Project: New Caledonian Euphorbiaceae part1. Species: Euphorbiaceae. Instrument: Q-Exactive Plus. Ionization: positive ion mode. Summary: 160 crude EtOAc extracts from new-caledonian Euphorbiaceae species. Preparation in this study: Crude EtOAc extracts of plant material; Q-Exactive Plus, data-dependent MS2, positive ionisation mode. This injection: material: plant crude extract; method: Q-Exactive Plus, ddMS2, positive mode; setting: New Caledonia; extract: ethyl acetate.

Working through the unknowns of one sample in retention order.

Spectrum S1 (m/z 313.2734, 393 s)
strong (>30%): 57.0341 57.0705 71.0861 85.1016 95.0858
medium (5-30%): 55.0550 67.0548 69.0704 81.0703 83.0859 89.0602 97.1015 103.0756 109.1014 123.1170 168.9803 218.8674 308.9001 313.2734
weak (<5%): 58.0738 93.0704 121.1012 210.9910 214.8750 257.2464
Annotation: Small ions: 123.1170 C9H15+, 109.1014 C8H13+, 103.0756 C5H11O2+, 97.1015 C7H13+, 95.0858 C7H11+, 89.0602 C4H9O2+, 85.1016 C6H13+, 83.0859 C6H11+, 81.0703 C6H9+, 71.0861 C5H11+, 69.0704 C5H9+.

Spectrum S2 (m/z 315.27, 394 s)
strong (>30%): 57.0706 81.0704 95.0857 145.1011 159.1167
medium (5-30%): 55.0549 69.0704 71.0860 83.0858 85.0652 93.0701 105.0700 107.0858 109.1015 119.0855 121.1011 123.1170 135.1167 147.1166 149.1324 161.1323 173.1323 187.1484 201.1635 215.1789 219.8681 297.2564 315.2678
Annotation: Small ions: 173.1323 C13H17+, 161.1323 C12H17+, 159.1167 C12H15+, 149.1324 C11H17+, 147.1166 C11H15+, 145.1011 C11H13+, 135.1167 C10H15+, 123.1170 C9H15+, 119.0855 C9H11+, 109.1015 C8H13+, 107.0858 C8H11+, 105.0700 C8H9+, 95.0857 C7H11+, 93.0701 C7H9+, 85.0652 C5H9O+, 83.0858 C6H11+, 81.0704 C6H9+, 71.0860 C5H11+, 69.0704 C5H9+.

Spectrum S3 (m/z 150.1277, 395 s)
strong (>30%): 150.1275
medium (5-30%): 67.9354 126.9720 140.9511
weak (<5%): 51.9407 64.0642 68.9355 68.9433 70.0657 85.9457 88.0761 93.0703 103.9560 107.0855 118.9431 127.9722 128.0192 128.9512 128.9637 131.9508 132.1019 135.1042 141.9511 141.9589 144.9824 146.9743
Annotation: Small ions: 93.0703 C7H9+.

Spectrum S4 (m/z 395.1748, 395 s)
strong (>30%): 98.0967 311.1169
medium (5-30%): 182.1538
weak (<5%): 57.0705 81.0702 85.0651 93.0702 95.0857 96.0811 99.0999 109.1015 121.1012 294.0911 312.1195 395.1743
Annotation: Small ions: 98.0967 C6H12N+.

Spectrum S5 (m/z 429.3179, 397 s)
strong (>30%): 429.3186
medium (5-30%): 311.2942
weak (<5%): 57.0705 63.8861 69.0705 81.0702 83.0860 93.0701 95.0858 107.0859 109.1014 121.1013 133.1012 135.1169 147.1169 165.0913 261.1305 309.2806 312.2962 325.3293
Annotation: Small ions: 165.0913 C10H13O2+, 133.1012 C10H13+, 109.1014 C8H13+, 107.0859 C8H11+, 95.0858 C7H11+, 81.0702 C6H9+.

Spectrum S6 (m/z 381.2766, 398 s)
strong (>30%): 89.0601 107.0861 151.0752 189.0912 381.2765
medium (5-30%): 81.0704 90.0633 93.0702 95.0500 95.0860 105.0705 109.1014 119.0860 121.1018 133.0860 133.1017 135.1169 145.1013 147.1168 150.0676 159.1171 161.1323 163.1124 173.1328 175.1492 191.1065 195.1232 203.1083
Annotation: Small ions: 173.1328 C13H17+, 163.1124 C11H15O+, 161.1323 C12H17+, 159.1171 C12H15+, 147.1168 C11H15+, 145.1013 C11H13+, 135.1169 C10H15+, 133.1017 C10H13+, 133.0860 C6H13O3+, 119.0860 C9H11+, 109.1014 C8H13+, 107.0861 C8H11+, 95.0860 C7H11+, 93.0702 C7H9+, 89.0601 C4H9O2+, 81.0704 C6H9+.

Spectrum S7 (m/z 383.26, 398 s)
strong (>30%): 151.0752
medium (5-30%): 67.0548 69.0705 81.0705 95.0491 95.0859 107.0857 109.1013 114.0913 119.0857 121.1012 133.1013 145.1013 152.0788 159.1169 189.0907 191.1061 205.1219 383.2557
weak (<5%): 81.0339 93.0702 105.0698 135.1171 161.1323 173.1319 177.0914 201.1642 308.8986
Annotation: Small ions: 159.1169 C12H15+, 145.1013 C11H13+, 133.1013 C10H13+, 119.0857 C9H11+, 114.0913 C6H12NO+, 109.1013 C8H13+, 107.0857 C8H11+, 95.0859 C7H11+, 95.0491 C6H7O+.

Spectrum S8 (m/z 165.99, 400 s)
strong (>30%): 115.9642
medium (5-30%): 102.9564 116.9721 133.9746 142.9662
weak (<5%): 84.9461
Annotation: Reads as inorganic or metal-containing ion.

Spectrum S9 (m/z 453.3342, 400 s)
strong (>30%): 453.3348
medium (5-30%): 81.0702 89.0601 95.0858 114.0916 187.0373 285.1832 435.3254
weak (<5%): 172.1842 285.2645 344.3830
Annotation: Small ions: 114.0916 C6H12NO+, 95.0858 C7H11+, 89.0601 C4H9O2+, 81.0702 C6H9+.

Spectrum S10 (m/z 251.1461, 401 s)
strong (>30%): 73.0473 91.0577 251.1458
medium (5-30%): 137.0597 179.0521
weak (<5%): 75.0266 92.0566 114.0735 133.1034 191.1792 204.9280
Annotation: Reads as metal adduct ion.

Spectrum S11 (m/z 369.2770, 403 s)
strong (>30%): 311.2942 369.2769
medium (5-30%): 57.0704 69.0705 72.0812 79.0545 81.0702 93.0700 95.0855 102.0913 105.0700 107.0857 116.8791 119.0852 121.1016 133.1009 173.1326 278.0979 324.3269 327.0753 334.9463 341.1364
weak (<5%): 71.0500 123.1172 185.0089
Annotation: Small ions: 173.1326 C13H17+, 133.1009 C10H13+, 123.1172 C9H15+, 119.0852 C9H11+, 107.0857 C8H11+, 105.0700 C8H9+, 102.0913 C5H12NO+, 95.0855 C7H11+, 93.0700 C7H9+, 81.0702 C6H9+, 79.0545 C6H7+, 72.0812 C4H10N+.

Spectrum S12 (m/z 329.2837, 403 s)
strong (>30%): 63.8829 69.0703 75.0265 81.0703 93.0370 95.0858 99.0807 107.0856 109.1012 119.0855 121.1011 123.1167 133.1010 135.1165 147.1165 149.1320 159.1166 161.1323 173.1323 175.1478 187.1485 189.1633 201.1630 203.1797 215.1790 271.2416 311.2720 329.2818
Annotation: Small ions: 173.1323 C13H17+, 161.1323 C12H17+, 159.1166 C12H15+, 135.1165 C10H15+, 133.1010 C10H13+, 123.1167 C9H15+, 119.0855 C9H11+, 109.1012 C8H13+, 107.0856 C8H11+, 99.0807 C6H11O+, 95.0858 C7H11+, 81.0703 C6H9+, 69.0703 C5H9+.

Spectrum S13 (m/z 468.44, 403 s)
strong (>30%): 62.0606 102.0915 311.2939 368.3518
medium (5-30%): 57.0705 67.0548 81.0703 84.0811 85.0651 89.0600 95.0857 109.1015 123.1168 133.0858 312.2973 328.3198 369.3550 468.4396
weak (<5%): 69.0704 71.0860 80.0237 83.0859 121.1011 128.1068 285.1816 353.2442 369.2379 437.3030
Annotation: Small ions: 133.0858 C6H13O3+, 123.1168 C9H15+, 109.1015 C8H13+, 102.0915 C5H12NO+, 95.0857 C7H11+, 89.0600 C4H9O2+, 85.0651 C5H9O+, 84.0811 C5H10N+, 81.0703 C6H9+, 67.0548 C5H7+.

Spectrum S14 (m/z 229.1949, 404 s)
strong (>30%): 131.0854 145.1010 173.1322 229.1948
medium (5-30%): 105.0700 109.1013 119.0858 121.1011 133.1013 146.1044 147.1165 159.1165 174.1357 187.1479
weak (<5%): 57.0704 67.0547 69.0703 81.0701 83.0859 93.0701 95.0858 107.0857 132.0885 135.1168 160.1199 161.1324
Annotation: Small ions: 173.1322 C13H17+, 147.1165 C11H15+, 145.1010 C11H13+, 133.1013 C10H13+, 131.0854 C10H11+, 119.0858 C9H11+, 109.1013 C8H13+, 105.0700 C8H9+.

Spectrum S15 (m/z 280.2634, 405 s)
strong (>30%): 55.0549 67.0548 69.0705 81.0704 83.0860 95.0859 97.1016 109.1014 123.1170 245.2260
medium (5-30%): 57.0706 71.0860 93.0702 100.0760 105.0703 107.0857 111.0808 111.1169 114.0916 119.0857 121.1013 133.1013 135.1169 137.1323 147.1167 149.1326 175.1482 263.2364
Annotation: Small ions: 149.1326 C11H17+, 137.1323 C10H17+, 135.1169 C10H15+, 123.1170 C9H15+, 114.0916 C6H12NO+, 111.1169 C8H15+, 111.0808 C7H11O+, 109.1014 C8H13+, 107.0857 C8H11+, 100.0760 C5H10NO+, 97.1016 C7H13+, 95.0859 C7H11+, 93.0702 C7H9+, 83.0860 C6H11+, 81.0704 C6H9+, 71.0860 C5H11+.
